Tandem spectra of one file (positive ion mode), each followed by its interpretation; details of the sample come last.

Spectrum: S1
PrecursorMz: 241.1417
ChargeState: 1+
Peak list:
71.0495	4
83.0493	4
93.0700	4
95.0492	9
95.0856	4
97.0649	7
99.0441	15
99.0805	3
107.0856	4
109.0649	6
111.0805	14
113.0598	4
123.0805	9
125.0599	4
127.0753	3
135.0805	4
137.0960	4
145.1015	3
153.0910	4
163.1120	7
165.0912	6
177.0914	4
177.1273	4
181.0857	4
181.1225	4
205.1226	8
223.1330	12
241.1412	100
Ion C11H22NaO4+, likely [M+Na]+ of C11H22O4; structure open. This ion alone may not settle the call. Observed at 1.9 min.
Peaks:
- m/z 241.1412 precursor
- m/z 181.1225 C11H17O2+ loss of H5NaO2
- m/z 163.1120 C11H15O+ loss of H7NaO3
- m/z 153.0910 C9H13O2+ loss of C2H9NaO2
- m/z 145.1015 C11H13+ loss of H9NaO4
- m/z 137.0960 C9H13O+
- m/z 135.0805 C9H11O+
- m/z 127.0753 C7H11O2+
- m/z 125.0599 C7H9O2+
- m/z 113.0598 C6H9O2+
- m/z 111.0805 C7H11O+
- m/z 109.0649 C7H9O+
- m/z 107.0856 C8H11+
- m/z 99.0805 C6H11O+
- m/z 99.0441 C5H7O2+
- m/z 97.0649 C6H9O+
- m/z 95.0856 C7H11+
- m/z 95.0492 C6H7O+
- m/z 93.0700 C7H9+
- m/z 83.0493 C5H7O+
- m/z 71.0495 C4H7O+

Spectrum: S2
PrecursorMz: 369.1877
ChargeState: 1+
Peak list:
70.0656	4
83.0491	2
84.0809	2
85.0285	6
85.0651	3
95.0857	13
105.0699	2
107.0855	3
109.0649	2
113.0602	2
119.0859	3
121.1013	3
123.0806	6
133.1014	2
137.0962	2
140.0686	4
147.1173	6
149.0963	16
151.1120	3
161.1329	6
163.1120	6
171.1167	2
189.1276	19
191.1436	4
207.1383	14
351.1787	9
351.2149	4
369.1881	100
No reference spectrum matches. Ranked ion formulas (unconfirmed): C14H29N2O9+ (86% of fragment height). Neutral losses: H2O to 351.1787. Fragments with one fitting formula: 171.1167 C13H15+, 163.1120 C11H15O+, 161.1329 C12H17+, 151.1120 C10H15O+, 149.0963 C10H13O+, 147.1173 C11H15+, 119.0859 C9H11+, 113.0602 C6H9O2+, 107.0855 C8H11+, 105.0699 C8H9+, 95.0857 C7H11+, 85.0651 C5H9O+, 85.0285 C4H5O2+, 84.0809 C5H10N+, 70.0656 C4H8N+. Commonly read as 70.0656 (proline immonium), though other structures fit. Observed at 1.9 min.

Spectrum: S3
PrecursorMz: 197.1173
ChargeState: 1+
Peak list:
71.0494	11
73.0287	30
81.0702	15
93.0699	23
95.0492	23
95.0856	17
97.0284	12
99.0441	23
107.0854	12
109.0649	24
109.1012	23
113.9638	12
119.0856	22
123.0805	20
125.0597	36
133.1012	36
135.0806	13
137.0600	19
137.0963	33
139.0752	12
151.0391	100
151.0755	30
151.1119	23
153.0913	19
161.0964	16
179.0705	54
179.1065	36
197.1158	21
Composition C11H17O3+; not identified further. Observed at 2.0 min.
Peaks:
- m/z 197.1158 precursor
- m/z 179.1065 C11H15O2+ loss of H2O
- m/z 161.0964 C11H13O+ loss of 2 H2O
- m/z 153.0913 C9H13O2+ loss of C2H4O
- m/z 151.1119 C10H15O+ loss of CH2O2
- m/z 151.0755 C9H11O2+ loss of C2H6O
- m/z 139.0752 C8H11O2+ loss of C3H6O
- m/z 137.0963 C9H13O+ loss of C2H4O2
- m/z 137.0600 C8H9O2+ loss of C3H8O
- m/z 135.0806 C9H11O+ loss of C2H6O2
- m/z 125.0597 C7H9O2+ loss of C4H8O
- m/z 119.0856 C9H11+ loss of C2H6O3
- m/z 109.1012 C8H13+ loss of C3H4O3
- m/z 109.0649 C7H9O+ loss of C4H8O2
- m/z 107.0854 C8H11+ loss of C3H6O3
- m/z 99.0441 C5H7O2+ loss of C6H10O
- m/z 97.0284 C5H5O2+
- m/z 95.0856 C7H11+
- m/z 95.0492 C6H7O+
- m/z 93.0699 C7H9+
- m/z 81.0702 C6H9+
- m/z 73.0287 C3H5O2+
- m/z 71.0494 C4H7O+

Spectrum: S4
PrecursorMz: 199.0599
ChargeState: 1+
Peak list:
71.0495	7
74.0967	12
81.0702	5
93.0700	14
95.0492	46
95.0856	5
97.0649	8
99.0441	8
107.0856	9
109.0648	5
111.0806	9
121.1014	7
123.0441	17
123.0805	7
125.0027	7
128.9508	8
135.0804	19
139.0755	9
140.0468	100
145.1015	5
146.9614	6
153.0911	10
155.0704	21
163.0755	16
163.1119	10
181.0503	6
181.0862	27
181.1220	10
[M+H]+ of C9H10O5; a weak lead is Syringic acid, COc1cc(C(=O)O)cc(OC)c1O or something close to it. Observed at 2.0 min.
Peaks:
- m/z 181.0503 C9H9O4+ loss of H2O
- m/z 155.0704 C8H11O3+ loss of CO2
- m/z 140.0468 C7H8O3+•
- m/z 123.0441 C7H7O2+ loss of C2H4O3
- m/z 111.0806 C7H11O+ loss of C2O4
- m/z 109.0648 C7H9O+ loss of C2H2O4
- m/z 99.0441 C5H7O2+
- m/z 97.0649 C6H9O+
- m/z 95.0492 C6H7O+
- m/z 93.0700 C7H9+
- m/z 81.0702 C6H9+
- m/z 71.0495 C4H7O+
Chance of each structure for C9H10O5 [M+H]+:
- 0.29 Syringic acid, COc1cc(C(=O)O)cc(OC)c1O
- 0.16 3-Hydroxy-4,5-dimethoxybenzoic acid, COc1cc(C(=O)O)cc(O)c1OC
- 0.55 none of these

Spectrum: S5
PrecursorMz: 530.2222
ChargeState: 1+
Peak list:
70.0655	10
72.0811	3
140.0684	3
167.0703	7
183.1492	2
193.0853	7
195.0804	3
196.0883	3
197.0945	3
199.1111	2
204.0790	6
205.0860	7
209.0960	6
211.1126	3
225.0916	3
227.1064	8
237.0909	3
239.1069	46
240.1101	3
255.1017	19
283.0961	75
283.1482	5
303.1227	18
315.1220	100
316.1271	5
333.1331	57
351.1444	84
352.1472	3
Best ion formula, uncertain: C24H36NO12+. Observed at 2.0 min.
Peaks:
- m/z 351.1444 C18H23O7+
- m/z 333.1331 C18H21O6+
- m/z 303.1227 C17H19O5+
- m/z 283.1482 C22H19+
- m/z 283.0961 C17H15O4+
- m/z 255.1017 C16H15O3+
- m/z 239.1069 C16H15O2+
- m/z 227.1064 C15H15O2+
- m/z 209.0960 C15H13O+
- m/z 205.0860 C12H13O3+
- m/z 193.0853 C11H13O3+
- m/z 167.0703 C9H11O3+

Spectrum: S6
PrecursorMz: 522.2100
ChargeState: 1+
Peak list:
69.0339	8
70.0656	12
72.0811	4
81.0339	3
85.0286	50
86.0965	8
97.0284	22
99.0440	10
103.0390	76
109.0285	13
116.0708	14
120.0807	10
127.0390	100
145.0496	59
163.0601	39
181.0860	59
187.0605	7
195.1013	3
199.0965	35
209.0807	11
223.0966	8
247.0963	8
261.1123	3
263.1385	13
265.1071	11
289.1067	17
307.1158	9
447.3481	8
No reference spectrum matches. No formula scored well. Fragments with one fitting formula: 120.0807 C8H10N+, 116.0708 C5H10NO2+, 109.0285 C6H5O2+, 103.0390 C4H7O3+, 86.0965 C5H12N+, 85.0286 C4H5O2+, 70.0656 C4H8N+, 69.0339 C4H5O+. Observed at 2.0 min.

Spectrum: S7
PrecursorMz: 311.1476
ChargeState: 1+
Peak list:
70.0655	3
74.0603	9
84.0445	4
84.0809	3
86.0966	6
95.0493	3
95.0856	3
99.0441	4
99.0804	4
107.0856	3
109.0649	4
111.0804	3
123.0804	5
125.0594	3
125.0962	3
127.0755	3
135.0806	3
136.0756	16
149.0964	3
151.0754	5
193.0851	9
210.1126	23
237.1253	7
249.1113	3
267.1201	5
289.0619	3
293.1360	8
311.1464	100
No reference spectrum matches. Ranked ion formulas (unconfirmed): C15H20N4NaO2+ (95% of fragment height). Fragments with one fitting formula: 149.0964 C10H13O+, 135.0806 C9H11O+, 127.0755 C7H11O2+, 107.0856 C8H11+, 95.0856 C7H11+, 95.0493 C6H7O+, 86.0966 C5H12N+, 84.0809 C5H10N+, 84.0445 C4H6NO+, 74.0603 C3H8NO+, 70.0655 C4H8N+. Commonly read as 86.0966 (leucine or isoleucine immonium), 84.0445 (glutamate or glutamine fragment), though other structures fit. Observed at 2.0 min.

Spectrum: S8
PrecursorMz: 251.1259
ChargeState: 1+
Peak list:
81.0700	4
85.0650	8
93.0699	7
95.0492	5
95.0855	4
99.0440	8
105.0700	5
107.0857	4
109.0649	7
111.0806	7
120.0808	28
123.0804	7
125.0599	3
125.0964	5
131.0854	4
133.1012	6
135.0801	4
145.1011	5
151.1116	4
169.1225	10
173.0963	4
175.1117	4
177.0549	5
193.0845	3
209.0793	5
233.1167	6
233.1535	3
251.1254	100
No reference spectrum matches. No formula scored well. Neutral losses: H2O to 233.1167, C3H6 to 209.0793. Fragments with one fitting formula: 145.1011 C11H13+, 131.0854 C10H11+, 125.0599 C7H9O2+, 120.0808 C8H10N+, 111.0806 C7H11O+, 107.0857 C8H11+, 95.0855 C7H11+, 95.0492 C6H7O+, 93.0699 C7H9+, 85.0650 C5H9O+, 81.0700 C6H9+. Commonly read as 120.0808 (phenylalanine immonium), though other structures fit. Observed at 2.0 min.

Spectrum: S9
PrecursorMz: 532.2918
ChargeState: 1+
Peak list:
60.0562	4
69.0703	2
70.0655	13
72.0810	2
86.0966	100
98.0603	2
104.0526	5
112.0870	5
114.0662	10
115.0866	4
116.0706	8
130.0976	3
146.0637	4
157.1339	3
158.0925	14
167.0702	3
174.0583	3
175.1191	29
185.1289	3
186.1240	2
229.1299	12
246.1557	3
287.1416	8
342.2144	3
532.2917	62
Ion C22H42N7O6S+, likely [M+H]+ of C22H41N7O6S; structure open. Observed at 2.0 min.
Peaks:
- m/z 532.2917 precursor
- m/z 287.1416 C13H23N2O3S+
- m/z 229.1299 C9H17N4O3+
- m/z 175.1191 C6H15N4O2+
- m/z 158.0925 C6H12N3O2+
- m/z 146.0637 C6H12NOS+
- m/z 116.0706 C5H10NO2+
- m/z 115.0866 C5H11N2O+
- m/z 114.0662 C4H8N3O+
- m/z 112.0870 C5H10N3+
- m/z 104.0526 C4H10NS+
- m/z 86.0966 C5H12N+
- m/z 70.0655 C4H8N+

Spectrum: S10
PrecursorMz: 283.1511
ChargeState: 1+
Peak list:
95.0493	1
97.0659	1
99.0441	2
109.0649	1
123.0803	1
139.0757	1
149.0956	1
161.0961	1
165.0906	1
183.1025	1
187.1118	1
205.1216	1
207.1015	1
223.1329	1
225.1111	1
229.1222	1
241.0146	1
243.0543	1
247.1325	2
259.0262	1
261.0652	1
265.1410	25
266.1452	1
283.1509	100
Ion C13H24NaO5+, likely [M+Na]+ of C13H24O5; structure open. Observed at 2.0 min.
Peaks:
- m/z 283.1509 precursor
- m/z 265.1410 C13H22NaO4+ loss of H2O
- m/z 205.1216 C13H17O2+ loss of H7NaO3
- m/z 99.0441 C5H7O2+

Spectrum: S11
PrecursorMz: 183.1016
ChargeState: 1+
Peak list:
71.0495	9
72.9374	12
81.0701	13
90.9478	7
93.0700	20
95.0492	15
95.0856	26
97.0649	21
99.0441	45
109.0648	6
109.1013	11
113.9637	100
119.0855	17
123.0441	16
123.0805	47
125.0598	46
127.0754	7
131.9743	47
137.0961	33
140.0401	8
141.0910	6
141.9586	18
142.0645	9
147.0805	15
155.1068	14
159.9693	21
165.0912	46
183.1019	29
Ion C10H15O3+, likely [M+H]+ of C10H14O3; structure open. Observed at 2.0 min.
Peaks:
- m/z 183.1019 precursor
- m/z 165.0912 C10H13O2+ loss of H2O
- m/z 155.1068 C9H15O2+ loss of CO
- m/z 147.0805 C10H11O+ loss of 2 H2O
- m/z 141.0910 C8H13O2+ loss of C2H2O
- m/z 137.0961 C9H13O+ loss of CH2O2
- m/z 127.0754 C7H11O2+ loss of C3H4O
- m/z 125.0598 C7H9O2+ loss of C3H6O
- m/z 123.0441 C7H7O2+ loss of C3H8O
- m/z 119.0855 C9H11+ loss of CH2O2 + H2O
- m/z 109.1013 C8H13+ loss of C2H2O3
- m/z 109.0648 C7H9O+ loss of C3H6O2
- m/z 99.0441 C5H7O2+ loss of C5H8O
- m/z 97.0649 C6H9O+ loss of C4H6O2
- m/z 95.0856 C7H11+ loss of C3H4O3
- m/z 95.0492 C6H7O+ loss of C4H8O2
- m/z 93.0700 C7H9+ loss of C3H6O3
- m/z 81.0701 C6H9+
- m/z 71.0495 C4H7O+

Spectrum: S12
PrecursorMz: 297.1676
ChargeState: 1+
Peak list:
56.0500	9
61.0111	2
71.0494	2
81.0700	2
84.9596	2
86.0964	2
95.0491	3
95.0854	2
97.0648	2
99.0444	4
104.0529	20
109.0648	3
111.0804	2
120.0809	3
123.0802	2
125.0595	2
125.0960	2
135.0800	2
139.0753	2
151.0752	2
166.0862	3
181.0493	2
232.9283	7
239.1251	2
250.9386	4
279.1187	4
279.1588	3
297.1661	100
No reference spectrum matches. No formula scored well. Fragments with one fitting formula: 120.0809 C8H10N+, 99.0444 C5H7O2+, 95.0854 C7H11+, 86.0964 C5H12N+, 81.0700 C6H9+, 71.0494 C4H7O+, 56.0500 C3H6N+. Commonly read as 120.0809 (phenylalanine immonium), though other structures fit. Observed at 2.0 min.

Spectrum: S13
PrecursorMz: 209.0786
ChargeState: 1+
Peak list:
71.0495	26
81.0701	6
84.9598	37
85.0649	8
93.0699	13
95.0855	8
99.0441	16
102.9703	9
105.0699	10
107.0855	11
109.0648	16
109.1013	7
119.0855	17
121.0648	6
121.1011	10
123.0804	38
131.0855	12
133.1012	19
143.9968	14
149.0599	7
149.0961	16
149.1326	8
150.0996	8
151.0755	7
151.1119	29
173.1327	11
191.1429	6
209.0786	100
Best ion formula, uncertain: C9H14NaO4+. Observed at 2.1 min.
Peaks:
- m/z 209.0786 precursor
- m/z 151.0755 C9H11O2+ loss of H3NaO2
- m/z 149.0599 C9H9O2+ loss of H5NaO2
- m/z 121.0648 C8H9O+ loss of CH5NaO3
- m/z 109.0648 C7H9O+
- m/z 107.0855 C8H11+
- m/z 105.0699 C8H9+
- m/z 99.0441 C5H7O2+
- m/z 95.0855 C7H11+
- m/z 93.0699 C7H9+
- m/z 85.0649 C5H9O+
- m/z 81.0701 C6H9+
- m/z 71.0495 C4H7O+

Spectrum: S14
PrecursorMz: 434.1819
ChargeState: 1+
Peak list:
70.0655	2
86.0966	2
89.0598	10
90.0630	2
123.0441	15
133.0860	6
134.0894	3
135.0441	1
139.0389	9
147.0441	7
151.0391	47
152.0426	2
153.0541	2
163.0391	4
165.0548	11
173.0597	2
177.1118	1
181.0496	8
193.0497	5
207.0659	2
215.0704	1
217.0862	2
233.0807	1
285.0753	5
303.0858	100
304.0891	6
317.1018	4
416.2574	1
Best ion formula, uncertain: C22H28NO8+. Observed at 2.1 min.
Peaks:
- m/z 303.0858 C16H15O6+
- m/z 285.0753 C16H13O5+
- m/z 193.0497 C10H9O4+
- m/z 181.0496 C9H9O4+
- m/z 165.0548 C9H9O3+
- m/z 163.0391 C9H7O3+
- m/z 151.0391 C8H7O3+
- m/z 147.0441 C9H7O2+
- m/z 139.0389 C7H7O3+
- m/z 123.0441 C7H7O2+
- m/z 89.0598 C4H9O2+

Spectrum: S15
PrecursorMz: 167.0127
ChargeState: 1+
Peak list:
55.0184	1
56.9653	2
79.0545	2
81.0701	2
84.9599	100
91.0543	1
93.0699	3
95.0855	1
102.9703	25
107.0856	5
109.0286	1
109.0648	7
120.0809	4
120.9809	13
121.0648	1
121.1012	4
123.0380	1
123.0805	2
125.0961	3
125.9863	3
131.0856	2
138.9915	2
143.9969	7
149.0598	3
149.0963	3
Reads as inorganic or metal-containing ion. Observed at 2.1 min.

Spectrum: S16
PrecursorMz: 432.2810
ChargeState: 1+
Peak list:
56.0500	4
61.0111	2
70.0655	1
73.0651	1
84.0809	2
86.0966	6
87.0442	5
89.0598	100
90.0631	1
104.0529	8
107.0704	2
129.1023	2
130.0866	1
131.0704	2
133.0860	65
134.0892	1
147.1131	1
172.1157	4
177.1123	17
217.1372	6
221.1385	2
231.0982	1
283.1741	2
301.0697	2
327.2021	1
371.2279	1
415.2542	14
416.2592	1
[M+NH4]+ of C18H38O10, probably Nonaethylene glycol, OCCOCCOCCOCCOCCOCCOCCOCCOCCO. Class: Organooxygen compounds. Observed at 2.1 min.
Peaks:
- m/z 415.2542 C18H39O10+ loss of NH3
- m/z 177.1123 C8H17O4+ (*CCOCCOCCOCCO)
- m/z 89.0598 C4H9O2+ (*CCOCCO)
- m/z 87.0442 C4H7O2+
Chance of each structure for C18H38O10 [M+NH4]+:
- 0.86 Nonaethylene glycol, OCCOCCOCCOCCOCCOCCOCCOCCOCCO
- 0.14 none of these

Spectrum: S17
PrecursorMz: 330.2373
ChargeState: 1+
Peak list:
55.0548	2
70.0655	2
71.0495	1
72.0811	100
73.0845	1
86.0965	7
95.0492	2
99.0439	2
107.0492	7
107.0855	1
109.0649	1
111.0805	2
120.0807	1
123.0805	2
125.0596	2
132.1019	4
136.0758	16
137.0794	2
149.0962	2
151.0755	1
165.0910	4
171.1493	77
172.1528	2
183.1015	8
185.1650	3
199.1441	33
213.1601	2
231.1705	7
Ion C16H32N3O4+, likely [M+H]+ of C16H31N3O4; structure open. Observed at 2.1 min.
Peaks:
- m/z 231.1705 C11H23N2O3+ loss of C5H9NO
- m/z 199.1441 C10H19N2O2+
- m/z 183.1015 C10H15O3+
- m/z 171.1493 C9H19N2O+
- m/z 136.0758 C8H10NO+
- m/z 132.1019 C6H14NO2+
- m/z 107.0492 C7H7O+
- m/z 86.0965 C5H12N+
- m/z 72.0811 C4H10N+
Chance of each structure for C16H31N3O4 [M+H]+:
- 0.29 Val-Val-Leu, CC(C)CC(NC(=O)C(NC(=O)C(N)C(C)C)C(C)C)C(=O)O
- 0.18 Val-Val-Ile, CCC(C)C(NC(=O)C(NC(=O)C(N)C(C)C)C(C)C)C(=O)O
- 0.53 none of these

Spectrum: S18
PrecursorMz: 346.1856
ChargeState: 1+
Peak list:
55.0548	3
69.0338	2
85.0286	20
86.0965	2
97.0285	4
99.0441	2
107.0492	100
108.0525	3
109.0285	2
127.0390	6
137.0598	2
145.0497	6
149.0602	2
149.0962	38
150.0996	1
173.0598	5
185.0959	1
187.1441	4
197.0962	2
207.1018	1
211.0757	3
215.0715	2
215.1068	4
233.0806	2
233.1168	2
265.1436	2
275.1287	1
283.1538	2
[M+NH4]+ of C16H24O7; a weak lead is Rhododendrin, CC(CCc1ccc(O)cc1)OC1OC(CO)C(O)C(O)C1O or something close to it. Class: Fatty Acyls. Observed at 2.1 min.
Peaks:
- m/z 215.1068 C14H15O2+
- m/z 173.0598 C11H9O2+
- m/z 149.0962 C10H13O+
- m/z 145.0497 C6H9O4+
- m/z 127.0390 C6H7O3+
- m/z 107.0492 C7H7O+
- m/z 97.0285 C5H5O2+
- m/z 85.0286 C4H5O2+
Chance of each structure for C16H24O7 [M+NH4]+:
- 0.70 Rhododendrin, CC(CCc1ccc(O)cc1)OC1OC(CO)C(O)C(O)C1O
- 0.06 CC(O)CCc1ccc(OC2OC(CO)C(O)C(O)C2O)cc1
- 0.24 none of these

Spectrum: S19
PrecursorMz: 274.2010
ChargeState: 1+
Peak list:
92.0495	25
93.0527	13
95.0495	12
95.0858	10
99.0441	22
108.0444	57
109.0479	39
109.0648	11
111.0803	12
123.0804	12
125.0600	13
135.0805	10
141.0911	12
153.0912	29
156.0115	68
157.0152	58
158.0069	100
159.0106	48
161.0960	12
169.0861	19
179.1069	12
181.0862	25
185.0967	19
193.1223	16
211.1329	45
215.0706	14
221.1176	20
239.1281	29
Best ion formula, uncertain: C14H28NO4+. This scan alone may not settle the call. Some main peaks are unassigned, so the spectrum may be mixed. Observed at 2.1 min.

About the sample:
Organism or sample type: Homo sapiens
Acquired on: Q Exactive
Sample metadata: method: C18 positive ESI, Q Exactive; material: vagina; clinical group: healthy; extract: ethanol-water (9:1)
Title: Amerindians UrbanizationGradient
Keywords: feces, urine, skin, urban
MassIVE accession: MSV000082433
